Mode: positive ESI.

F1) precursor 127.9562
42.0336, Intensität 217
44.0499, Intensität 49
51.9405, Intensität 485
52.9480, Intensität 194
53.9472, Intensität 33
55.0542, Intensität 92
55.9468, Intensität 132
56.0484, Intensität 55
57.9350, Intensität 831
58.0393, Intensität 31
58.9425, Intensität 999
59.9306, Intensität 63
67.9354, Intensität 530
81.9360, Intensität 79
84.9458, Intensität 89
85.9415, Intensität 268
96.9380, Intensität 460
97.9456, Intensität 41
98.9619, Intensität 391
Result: Reads as inorganic or metal-containing ion. Confidence 0.80. It comes off at 3942 s.

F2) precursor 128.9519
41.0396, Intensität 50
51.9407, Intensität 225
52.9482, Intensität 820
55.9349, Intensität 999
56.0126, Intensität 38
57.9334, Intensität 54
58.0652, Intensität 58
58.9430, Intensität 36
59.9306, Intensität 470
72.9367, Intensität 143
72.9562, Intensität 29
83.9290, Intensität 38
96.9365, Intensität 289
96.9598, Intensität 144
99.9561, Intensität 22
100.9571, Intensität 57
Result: Reads as inorganic or metal-containing ion. Confidence 0.80. It comes off at 3944 s.

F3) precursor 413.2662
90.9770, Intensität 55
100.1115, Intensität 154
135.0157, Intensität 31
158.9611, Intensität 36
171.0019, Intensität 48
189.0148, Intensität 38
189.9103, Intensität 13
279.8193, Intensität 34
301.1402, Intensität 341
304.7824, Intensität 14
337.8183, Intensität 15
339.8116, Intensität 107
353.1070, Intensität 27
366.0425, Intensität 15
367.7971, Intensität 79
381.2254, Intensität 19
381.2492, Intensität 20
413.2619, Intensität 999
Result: Tentatively Diisooctyl phthalate, CC(C)CCCCCOC(=O)c1ccccc1C(=O)OCCCCCC(C)C or a related isomer (C24H38O4, [M+Na]+). It comes off at 3946 s.

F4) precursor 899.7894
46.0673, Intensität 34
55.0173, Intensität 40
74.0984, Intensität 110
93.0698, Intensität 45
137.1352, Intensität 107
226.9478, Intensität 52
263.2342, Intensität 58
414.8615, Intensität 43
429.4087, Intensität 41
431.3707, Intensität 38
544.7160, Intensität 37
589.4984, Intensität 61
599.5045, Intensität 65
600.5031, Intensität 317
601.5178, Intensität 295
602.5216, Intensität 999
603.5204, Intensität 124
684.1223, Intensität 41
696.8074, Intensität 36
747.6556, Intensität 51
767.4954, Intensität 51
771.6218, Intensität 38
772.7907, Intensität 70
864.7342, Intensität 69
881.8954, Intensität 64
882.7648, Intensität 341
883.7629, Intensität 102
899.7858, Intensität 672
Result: Ion formula probably C57H104NO6+. It comes off at 3948 s.

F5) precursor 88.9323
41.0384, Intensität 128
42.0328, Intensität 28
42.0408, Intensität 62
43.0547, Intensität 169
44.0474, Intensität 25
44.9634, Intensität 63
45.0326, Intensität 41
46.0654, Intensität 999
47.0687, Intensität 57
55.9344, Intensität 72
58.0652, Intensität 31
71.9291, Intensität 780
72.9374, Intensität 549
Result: Likely iron adduct ion: FeHO2+. Confidence 0.97. It comes off at 3950 s.

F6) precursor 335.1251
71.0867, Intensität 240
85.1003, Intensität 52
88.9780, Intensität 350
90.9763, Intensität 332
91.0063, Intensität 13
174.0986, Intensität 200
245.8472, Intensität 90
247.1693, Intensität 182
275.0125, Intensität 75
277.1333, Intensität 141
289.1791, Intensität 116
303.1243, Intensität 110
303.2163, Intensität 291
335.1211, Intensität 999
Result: Small ions: 85.1003 C6H13+, 71.0867 C5H11+. No formula scored well. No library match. It comes off at 3952 s.

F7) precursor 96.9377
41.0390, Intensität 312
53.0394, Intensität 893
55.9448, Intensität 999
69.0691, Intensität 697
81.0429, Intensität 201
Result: No formula scored well. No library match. It comes off at 3957 s.

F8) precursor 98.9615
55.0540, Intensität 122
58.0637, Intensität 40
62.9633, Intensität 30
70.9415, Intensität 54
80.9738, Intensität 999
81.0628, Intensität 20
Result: Reads as inorganic or metal-containing ion. Confidence 0.80. It comes off at 3960 s.

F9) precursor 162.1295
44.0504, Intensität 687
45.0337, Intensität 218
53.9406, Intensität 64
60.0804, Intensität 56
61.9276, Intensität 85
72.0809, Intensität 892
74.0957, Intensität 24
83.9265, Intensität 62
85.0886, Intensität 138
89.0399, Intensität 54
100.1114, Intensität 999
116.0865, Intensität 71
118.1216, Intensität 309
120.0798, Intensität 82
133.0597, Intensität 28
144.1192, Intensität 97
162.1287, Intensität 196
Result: Small ions: 100.1114 C6H14N+, 72.0809 C4H10N+, 60.0804 C3H10N+, 44.0504 C2H6N+. No formula scored well. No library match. It comes off at 3964 s.

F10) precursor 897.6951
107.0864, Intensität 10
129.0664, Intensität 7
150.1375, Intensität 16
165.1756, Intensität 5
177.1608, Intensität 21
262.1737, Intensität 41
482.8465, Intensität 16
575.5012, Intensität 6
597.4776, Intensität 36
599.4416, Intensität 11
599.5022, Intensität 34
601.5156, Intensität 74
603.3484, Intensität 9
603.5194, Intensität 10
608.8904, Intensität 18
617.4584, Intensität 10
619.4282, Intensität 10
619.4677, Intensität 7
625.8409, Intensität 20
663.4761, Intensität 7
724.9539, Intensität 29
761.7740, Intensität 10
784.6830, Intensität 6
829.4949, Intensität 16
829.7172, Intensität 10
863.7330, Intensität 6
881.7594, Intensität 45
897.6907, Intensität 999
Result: Ion formula probably C57H94NaO6+. It comes off at 3971 s.

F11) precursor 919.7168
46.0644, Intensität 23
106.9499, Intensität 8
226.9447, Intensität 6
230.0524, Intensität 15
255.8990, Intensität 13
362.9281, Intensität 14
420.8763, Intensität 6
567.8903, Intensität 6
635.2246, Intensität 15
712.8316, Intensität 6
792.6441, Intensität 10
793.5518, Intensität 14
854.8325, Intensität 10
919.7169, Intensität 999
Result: The ion is C57H100KO6+. This ion alone may not settle the call. It comes off at 3972 s.

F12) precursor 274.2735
42.0343, Intensität 79 [C2H4N+]
42.0470, Intensität 11
43.0550, Intensität 104 [C3H7+]
57.0702, Intensität 111 [C4H9+]
67.9342, Intensität 101
67.9661, Intensität 8
71.0844, Intensität 73 [C5H11+]
85.1012, Intensität 81 [C6H13+]
88.0760, Intensität 287 [C4H10NO+]
102.0895, Intensität 35
106.0864, Intensität 343 [C4H12NO2+]
106.1337, Intensität 10
121.8848, Intensität 81
127.8853, Intensität 58
164.8736, Intensität 33
165.8715, Intensität 162
168.8862, Intensität 61
169.8651, Intensität 126
180.8994, Intensität 28
181.9029, Intensität 61
211.9149, Intensität 34
212.9948, Intensität 18
230.1208, Intensität 32
256.2666, Intensität 217
274.2735, Intensität 999 [C16H36NO2+ precursor]
Result: Tentatively Lauryldiethanolamine, CCCCCCCCCCCCN(CCO)CCO or a related isomer (C16H35NO2, [M+H]+). Confidence 0.58. It comes off at 3973 s.
Structure candidates, most likely first: Lauryldiethanolamine, CCCCCCCCCCCCN(CCO)CCO as [M+H]+, p=0.58 | Palmitic acid, CCCCCCCCCCCCCCCC(=O)O as [M+NH4]+, p=0.36 | something else, p=0.06

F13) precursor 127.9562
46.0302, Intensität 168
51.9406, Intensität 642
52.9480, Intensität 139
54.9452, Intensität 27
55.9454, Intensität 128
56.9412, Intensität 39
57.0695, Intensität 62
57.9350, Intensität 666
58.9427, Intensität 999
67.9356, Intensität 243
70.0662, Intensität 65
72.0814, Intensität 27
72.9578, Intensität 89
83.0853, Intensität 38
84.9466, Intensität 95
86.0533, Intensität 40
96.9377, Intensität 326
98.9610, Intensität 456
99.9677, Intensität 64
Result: Reads as inorganic or metal-containing ion. Confidence 0.80. It comes off at 3974 s.

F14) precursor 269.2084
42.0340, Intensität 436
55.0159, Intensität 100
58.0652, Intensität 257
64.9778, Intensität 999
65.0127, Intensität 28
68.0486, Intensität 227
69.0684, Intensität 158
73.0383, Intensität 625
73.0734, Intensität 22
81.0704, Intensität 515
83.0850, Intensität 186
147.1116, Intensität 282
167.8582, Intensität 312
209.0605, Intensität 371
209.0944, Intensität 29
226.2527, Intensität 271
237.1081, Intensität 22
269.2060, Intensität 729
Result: Small ions: 83.0850 C6H11+, 58.0652 C3H8N+, 42.0340 C2H4N+. No formula scored well. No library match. It comes off at 3975 s.

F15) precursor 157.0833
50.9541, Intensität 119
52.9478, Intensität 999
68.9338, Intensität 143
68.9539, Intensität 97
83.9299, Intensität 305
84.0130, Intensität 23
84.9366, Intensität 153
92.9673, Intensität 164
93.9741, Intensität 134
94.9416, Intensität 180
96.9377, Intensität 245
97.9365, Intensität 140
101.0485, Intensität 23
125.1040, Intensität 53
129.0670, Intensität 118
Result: Reads as inorganic or metal-containing ion. Confidence 0.80. It comes off at 3979 s.

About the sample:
Species: Homo sapiens
Acquired on: 6545 Q-TOF LC/MS
Study: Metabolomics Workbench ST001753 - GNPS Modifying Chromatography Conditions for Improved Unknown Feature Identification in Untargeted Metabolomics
